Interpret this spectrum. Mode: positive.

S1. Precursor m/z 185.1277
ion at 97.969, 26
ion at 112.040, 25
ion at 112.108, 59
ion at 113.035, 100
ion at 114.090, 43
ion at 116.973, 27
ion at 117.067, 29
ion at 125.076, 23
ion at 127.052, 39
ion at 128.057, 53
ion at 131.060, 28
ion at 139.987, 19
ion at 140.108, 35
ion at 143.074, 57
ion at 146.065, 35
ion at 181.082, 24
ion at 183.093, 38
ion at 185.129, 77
Tentative composition C9H17N2O2+. The call may need more than this one scan. Much of the strong signal is not assigned to this ion. Elutes at 4.5 min.

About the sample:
Source: Staphylococcus aureus
Acquired on: maXis
Time: day 8
Treatment: monoculture
Extract: methanol-water (4:1)
Medium: BHI broth, anaerobic
Material: culture supernatant
Strain: JE2
Data set: C.acnes and S.aureus BHI coculture
